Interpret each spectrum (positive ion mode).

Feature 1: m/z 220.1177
S (over 30%) | 130.1228 [C7H16NO+ (C2H2O4 lost)], 160.1333, 174.0777, 202.1230
M (5 to 30%) | 85.0649 [C5H9O+], 90.0551 [C3H8NO2+], 142.1230 [C8H16NO+ (CH2O4 lost)], 160.0760, 160.1120, 174.1488, 178.0864, 185.0808 [C9H13O4+ (H2O + NH3 lost)], 202.1440, 220.1199 [C9H18NO5+ precursor]
ID: Likely pantothenic acid, CC(C)(CO)C(O)C(=O)NCCC(=O)O or a close isomer (C9H17NO5, [M+H]+). Eluted at 0.6 min.
Ranked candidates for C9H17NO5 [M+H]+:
pantothenic acid, CC(C)(CO)C(O)C(=O)NCCC(=O)O: 0.48
none of these: 0.52

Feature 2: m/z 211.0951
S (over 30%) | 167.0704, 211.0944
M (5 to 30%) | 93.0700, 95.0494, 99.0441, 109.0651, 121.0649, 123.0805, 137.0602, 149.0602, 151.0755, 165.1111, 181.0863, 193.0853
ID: Ion formula probably C9H16NaO4+. A better scan would help confirm this. Eluted at 0.6 min.

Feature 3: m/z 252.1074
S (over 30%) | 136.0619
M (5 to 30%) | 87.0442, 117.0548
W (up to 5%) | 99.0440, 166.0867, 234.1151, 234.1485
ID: By mass alone: 136.0619 C5H6N5+, 117.0548 C5H9O3+, 87.0442 C4H7O2+. Possible markers: 136.0619 (protonated adenine). Eluted at 0.4 min.

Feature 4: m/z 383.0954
S (over 30%) | 383.0948 [C15H20NaO10+ precursor]
M (5 to 30%) | 185.0423 [C6H10NaO5+], 221.0420 [C9H10NaO5+]
W (up to 5%) | 87.8957, 121.9963, 186.0891, 189.0435, 220.0355, 221.0605, 221.1280, 228.1010, 251.1227, 257.0326, 263.0688
ID: Ion C15H20NaO10+, likely [M+Na]+ of C15H20O10; structure open. A better scan would help confirm this. Eluted at 0.7 min.
Ranked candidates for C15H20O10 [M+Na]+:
Benzoic acid + 1O, 2MeO, O-Hex, COc1cc(C(=O)OC2OC(CO)C(O)C(O)C2O)cc(OC)c1O: 0.08
COc1cc(C(=O)OC2OC(CO)C(O)C(O)C2O)cc(O)c1OC: 0.05
Glucosyringic acid, COc1cc(C(=O)O)cc(OC)c1OC1OC(CO)C(O)C(O)C1O: 0.04
none of these: 0.83

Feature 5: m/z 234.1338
S (over 30%) | 144.1020 [C7H14NO2+ (C3H6O3 lost)], 216.1392
M (5 to 30%) | 87.0442 [C4H7O2+], 98.0963 [C6H12N+], 109.0652 [C7H9O+], 139.0751 [C8H11O2+ (C2H9NO3 lost)], 142.0865 [C7H12NO2+ (C3H8O3 lost)], 172.1114, 181.0858 [C10H13O3+ (2 H2O + NH3 lost)], 188.1079, 188.1284 [C9H18NO3+ (CH2O2 lost)], 199.0959 [C10H15O4+ (H2O + NH3 lost)], 216.1025, 216.1228 [C10H18NO4+ (H2O lost)]
ID: Ion C10H20NO5+, likely [M+H]+ of C10H19NO5; structure open. Likely class: Carboxylic acids and derivatives. A better scan would help confirm this. Eluted at 0.6 min.
Ranked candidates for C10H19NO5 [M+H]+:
CC(C)CC(NC(C(=O)O)C(C)O)C(=O)O: 0.19
none of these: 0.81

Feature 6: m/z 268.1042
S (over 30%) | 136.0620 [C5H6N5+]
M (5 to 30%) | 178.0726 [C7H8N5O+ (C3H6O3 lost)], 222.0987 [C9H12N5O2+ (CH2O2 lost)], 268.1035 [C10H14N5O4+ precursor]
W (up to 5%) | 87.0442, 224.0777, 250.0912
ID: [M+H]+ of C10H13N5O4; best candidate, uncertain: Adenosine, Nc1ncnc2c1ncn2C1OC(CO)C(O)C1O. Likely class: Imidazopyrimidines. Eluted at 0.5 min.
Ranked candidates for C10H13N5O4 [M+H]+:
Adenosine, Nc1ncnc2c1ncn2C1OC(CO)C(O)C1O: 0.68
none of these: 0.32

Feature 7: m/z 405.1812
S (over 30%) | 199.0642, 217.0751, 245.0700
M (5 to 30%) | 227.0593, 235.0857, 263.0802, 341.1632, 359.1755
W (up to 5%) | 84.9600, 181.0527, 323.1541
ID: Tentative formulas, best first: C16H29N4O6S+ (score 0.29, explains 88%). Eluted at 0.8 min.

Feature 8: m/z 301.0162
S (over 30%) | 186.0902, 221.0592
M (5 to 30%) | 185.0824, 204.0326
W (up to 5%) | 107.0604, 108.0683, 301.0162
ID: Tentative formulas, best first: C10H10ClN4O3S+ (score 0.32, explains 89%). Neutral losses: SO3 to 221.0592. Eluted at 0.7 min.

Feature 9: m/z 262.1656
S (over 30%) | 86.0603 [C4H8NO+], 87.0441 [C4H7O2+], 98.0601 [C5H8NO+], 99.0440 [C5H7O2+], 116.0705 [C5H10NO2+], 146.0802, 152.0703, 164.1068 [C10H14NO+ (C2H10O4 lost)], 181.0864 [C10H13O3+ (C2H11NO2 lost)], 218.1291, 226.1441 [C12H20NO3+ (2 H2O lost)], 244.1350, 244.1553 [C12H22NO4+ (H2O lost)], 262.1671 [C12H24NO5+ precursor]
ID: Ion C12H24NO5+, likely [M+H]+ of C12H23NO5; structure open. A better scan would help confirm this. Eluted at 0.6 min.

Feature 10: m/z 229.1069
S (over 30%) | 167.0705 [C9H11O3+ (C2H6O2 lost)]
M (5 to 30%) | 141.0912 [C8H13O2+ (C3H4O3 lost)], 169.0863 [C9H13O3+ (C2H4O2 lost)], 183.1009 [C10H15O3+ (CH2O2 lost)], 193.0860 [C11H13O3+ (2 H2O lost)], 211.0963 [C11H15O4+ (H2O lost)], 229.1047 [C11H17O5+ precursor]
W (up to 5%) | 99.0441 [C5H7O2+], 116.0710, 123.0807, 149.0598, 151.0759, 165.0912, 201.0433
ID: Ion C11H17O5+, likely [M+H]+ of C11H16O5; structure open. A better scan would help confirm this. Eluted at 0.7 min.
Ranked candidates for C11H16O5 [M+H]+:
3-(4-hydroxy-3,5-dimethoxyphenyl)propane-1,2-diol, COc1cc(CC(O)CO)cc(OC)c1O: 0.36
chlamydospordiol, COc1cc(=O)oc(C(C)C(C)O)c1CO: 0.03
none of these: 0.61

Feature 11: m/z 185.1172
S (over 30%) | 85.0286 [C4H5O2+], 93.0700 [C7H9+ (C3H8O3 lost)], 95.0492 [C6H7O+ (C4H10O2 lost)], 97.0649 [C6H9O+ (C4H8O2 lost)], 109.0650 [C7H9O+ (C3H8O2 lost)], 113.0347, 113.0962 [C7H13O+ (C3H4O2 lost)], 121.0649 [C8H9O+ (C2H8O2 lost)], 125.0598 [C7H9O2+ (C3H8O lost)], 125.0963, 139.0755 [C8H11O2+ (C2H6O lost)], 153.0547, 157.0610, 167.0706
ID: Ion C10H17O3+, likely [M+H]+ of C10H16O3; structure open. Eluted at 0.6 min.

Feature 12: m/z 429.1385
S (over 30%) | 429.1373 [C17H26NaO11+ precursor]
M (5 to 30%) | 205.0473 [C9H10NaO4+], 267.0846 [C11H16NaO6+]
W (up to 5%) | 85.1171, 173.0126, 185.0423 [C6H10NaO5+], 232.1856, 266.0765, 267.1311, 291.0396, 309.0433 [C8H14NaO11+]
ID: [M+Na]+ of C17H26O11; a weak lead is COc1cc(C(O)C(O)CO)cc(OC)c1OC1OC(CO)C(O)C(O)C1O or something close to it. Likely class: Organooxygen compounds. Eluted at 0.4 min.
Ranked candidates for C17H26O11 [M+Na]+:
COc1cc(C(O)C(O)CO)cc(OC)c1OC1OC(CO)C(O)C(O)C1O: 0.67
none of these: 0.33

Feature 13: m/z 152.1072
S (over 30%) | 152.1071 [C9H14NO+ precursor]
M (5 to 30%) | 108.0809 [C7H10N+ (C2H4O lost)]
W (up to 5%) | 93.0575, 94.0652, 106.0653 [C7H8N+ (C2H6O lost)], 110.0350, 124.0395, 124.0758 [C7H10NO+ (C2H4 lost)], 128.0455, 134.0603, 134.0965 [C9H12N+ (H2O lost)], 135.0301, 137.0835, 146.9964
ID: Ion C9H14NO+, likely [M+H]+ of C9H13NO; structure open. Eluted at 0.4 min.

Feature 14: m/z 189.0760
S (over 30%) | 99.0441 [C5H7O2+ (C3H6O3 lost)]
M (5 to 30%) | 145.0497 [C6H9O4+ (C2H4O lost)], 189.0759 [C8H13O5+ precursor]
W (up to 5%) | 101.0234 [C4H5O3+ (C4H8O2 lost)]
ID: Ion formula probably C8H13O5+. Eluted at 0.5 min.
Ranked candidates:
1,4,7-trioxacycloundecane-8,11-dione, O=C1CCC(=O)OCCOCCO1 as [M+H]+: 0.30
bis(2-hydroxyethyl) butanedioate, O=C(CCC(=O)OCCO)OCCO as [M+H-H2O]+: 0.09
none of these: 0.61

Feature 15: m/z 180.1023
S (over 30%) | 180.1019 [C10H14NO2+ precursor]
M (5 to 30%) | 122.0601 [C7H8NO+ (C3H6O lost)], 136.0617, 162.0914 [C10H12NO+ (H2O lost)]
W (up to 5%) | 85.0286 [C4H5O2+ (C6H9N lost)], 108.0445 [C6H6NO+ (C4H8O lost)], 110.0602 [C6H8NO+ (C4H6O lost)], 120.0809 [C8H10N+ (C2H4O2 lost)], 134.0965 [C9H12N+ (CH2O2 lost)], 136.0755 [C8H10NO+ (C2H4O lost)], 136.1122 [C9H14N+ (CO2 lost)], 137.0835 [C8H11NO+•], 152.0703 [C8H10NO2+ (C2H4 lost)], 162.0551
ID: Ion C10H14NO2+, likely [M+H]+ of C10H13NO2; structure open. Eluted at 0.5 min.
Ranked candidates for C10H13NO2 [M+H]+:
Maltoxazine, O=C1CCC2=C1N1CCCC1OC2: 0.06
CC(O)=C1CC(=O)C2=C1CCCN2: 0.04
none of these: 0.90

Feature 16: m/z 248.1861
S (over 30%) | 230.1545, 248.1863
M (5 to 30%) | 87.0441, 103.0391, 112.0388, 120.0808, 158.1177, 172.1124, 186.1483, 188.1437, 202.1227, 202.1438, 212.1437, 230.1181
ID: Ion formula probably C12H26NO4+. A better scan would help confirm this. Eluted at 0.6 min.

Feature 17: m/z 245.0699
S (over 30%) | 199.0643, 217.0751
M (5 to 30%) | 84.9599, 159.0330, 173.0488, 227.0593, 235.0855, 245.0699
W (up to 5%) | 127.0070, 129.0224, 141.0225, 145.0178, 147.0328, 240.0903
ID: Reads as metal adduct ion. Eluted at 0.8 min.

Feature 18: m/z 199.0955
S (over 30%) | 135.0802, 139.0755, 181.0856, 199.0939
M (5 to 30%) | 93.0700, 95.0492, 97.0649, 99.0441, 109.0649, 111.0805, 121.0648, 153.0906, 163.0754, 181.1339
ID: Neutral losses: H2O to 181.0856, 2 H2O to 163.0754, CH2O2 to 153.0906. By mass alone: 121.0648 C8H9O+, 111.0805 C7H11O+, 109.0649 C7H9O+, 99.0441 C5H7O2+, 97.0649 C6H9O+, 95.0492 C6H7O+, 93.0700 C7H9+. Eluted at 0.5 min.

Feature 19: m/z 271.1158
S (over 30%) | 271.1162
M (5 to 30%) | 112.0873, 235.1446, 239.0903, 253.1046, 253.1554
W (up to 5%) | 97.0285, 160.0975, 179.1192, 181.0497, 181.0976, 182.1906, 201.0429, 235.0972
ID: Ion formula probably C11H20NaO6+. A better scan would help confirm this. Eluted at 0.8 min.

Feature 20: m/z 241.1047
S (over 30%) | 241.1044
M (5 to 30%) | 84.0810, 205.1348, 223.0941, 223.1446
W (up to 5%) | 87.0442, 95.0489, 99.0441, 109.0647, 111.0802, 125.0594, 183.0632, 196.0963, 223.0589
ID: Neutral losses: H2O to 223.0941. By mass alone: 99.0441 C5H7O2+, 87.0442 C4H7O2+, 84.0810 C5H10N+. Possible markers: 84.0810 (lysine or pipecolate immonium). Eluted at 0.5 min.

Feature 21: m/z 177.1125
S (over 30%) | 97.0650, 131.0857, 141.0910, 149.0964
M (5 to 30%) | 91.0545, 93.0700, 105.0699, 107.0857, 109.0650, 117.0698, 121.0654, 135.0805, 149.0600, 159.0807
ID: Neutral losses: 2 H2O to 141.0910. Eluted at 0.6 min.

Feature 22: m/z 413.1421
S (over 30%) | 413.1422 [C17H26NaO10+ precursor]
M (5 to 30%) | 189.0525 [C9H10NaO3+], 250.0813 [C11H15NaO5+•], 251.0893 [C11H16NaO5+]
W (up to 5%) | 185.0424 [C6H10NaO5+]
ID: [M+Na]+ of C17H26O10; a weak lead is COc1cc(CC(O)CO)cc(OC)c1OC1OC(CO)C(O)C(O)C1O or something close to it. Eluted at 0.6 min.
Ranked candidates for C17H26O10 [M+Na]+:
COc1cc(CC(O)CO)cc(OC)c1OC1OC(CO)C(O)C(O)C1O: 0.63
none of these: 0.37

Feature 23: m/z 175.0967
S (over 30%) | 89.0235 [C3H5O3+ (C5H10O lost)], 113.0234 [C5H5O3+ (C3H10O lost)]
M (5 to 30%) | 84.0446, 85.0480, 87.0441 [C4H7O2+ (C4H8O2 lost)], 97.0648 [C6H9O+ (C2H6O3 lost)], 111.0805 [C7H11O+ (CH2O2 + H2O lost)], 115.0753 [C6H11O2+ (C2H4O2 lost)], 119.0857, 131.0341 [C5H7O4+ (C3H8 lost)], 132.9583, 133.0496 [C5H9O4+ (C3H6 lost)], 139.0757 [C8H11O2+ (2 H2O lost)], 147.0803
ID: Ion C8H15O4+, likely [M+H]+ of C8H14O4; structure open. Eluted at 0.5 min.

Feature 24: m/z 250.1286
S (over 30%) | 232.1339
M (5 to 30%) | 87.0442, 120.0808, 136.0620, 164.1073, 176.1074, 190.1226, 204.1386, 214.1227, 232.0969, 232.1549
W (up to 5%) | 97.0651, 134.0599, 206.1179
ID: Ion formula probably C10H20NO6+. A better scan would help confirm this. Eluted at 0.5 min.

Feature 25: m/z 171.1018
S (over 30%) | 111.0442 [C6H7O2+ (C3H8O lost)], 139.0391, 143.1068 [C8H15O2+ (CO lost)]
M (5 to 30%) | 81.0337 [C5H5O+ (C4H10O2 lost)], 81.0701 [C6H9+ (C3H6O3 lost)], 83.0494 [C5H7O+ (C4H8O2 lost)], 95.0493 [C6H7O+ (C3H8O2 lost)], 97.0650 [C6H9O+ (C3H6O2 lost)], 107.0856 [C8H11+ (CH2O2 + H2O lost)], 111.0805 [C7H11O+ (C2H4O2 lost)], 125.0599 [C7H9O2+ (C2H6O lost)], 125.0963, 153.0911 [C9H13O2+ (H2O lost)], 171.1014 [C9H15O3+ precursor]
ID: Ion C9H15O3+, likely [M+H]+ of C9H14O3; structure open. Eluted at 0.5 min.

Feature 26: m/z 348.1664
S (over 30%) | 151.0756 [C9H11O2+]
M (5 to 30%) | 85.0284 [C4H5O2+], 119.0492 [C8H7O+]
W (up to 5%) | 79.0495, 97.0284 [C5H5O2+], 215.0294
ID: [M+NH4]+ of C15H22O8; a weak lead is COc1cc(CCO)ccc1OC1OC(CO)C(O)C(O)C1O or something close to it. Likely class: Organooxygen compounds. A better scan would help confirm this. Eluted at 0.7 min.

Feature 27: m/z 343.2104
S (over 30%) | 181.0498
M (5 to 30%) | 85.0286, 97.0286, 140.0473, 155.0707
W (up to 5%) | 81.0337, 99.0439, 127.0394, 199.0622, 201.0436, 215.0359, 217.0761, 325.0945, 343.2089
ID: Ion formula probably C16H32NaO6+. A better scan would help confirm this. Eluted at 0.9 min.

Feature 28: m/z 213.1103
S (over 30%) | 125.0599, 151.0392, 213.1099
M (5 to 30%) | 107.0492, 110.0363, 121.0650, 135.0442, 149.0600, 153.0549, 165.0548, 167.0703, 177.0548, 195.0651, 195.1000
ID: Ion formula probably C9H18NaO4+. A better scan would help confirm this. Eluted at 0.9 min.

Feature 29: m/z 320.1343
S (over 30%) | 85.0288 [C4H5O2+], 87.0442 [C4H7O2+], 109.0288 [C6H5O2+], 115.0755 [C6H11O2+], 141.0545 [C7H9O3+], 157.0977, 158.1021, 158.1181 [C8H16NO2+], 200.0477 [C12H8O3+•], 218.0571 [C12H10O4+•], 274.1410, 284.1494, 302.1597
M (5 to 30%) | 98.0601
ID: Composition C13H22NO8+; not identified further. Likely class: Organooxygen compounds. A better scan would help confirm this. Eluted at 0.5 min.

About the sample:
MS platform: Q Exactive
Study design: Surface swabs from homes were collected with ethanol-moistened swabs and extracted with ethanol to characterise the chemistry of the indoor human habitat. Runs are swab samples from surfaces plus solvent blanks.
Run type: blank
Project: Homechem LCMS data
Accession: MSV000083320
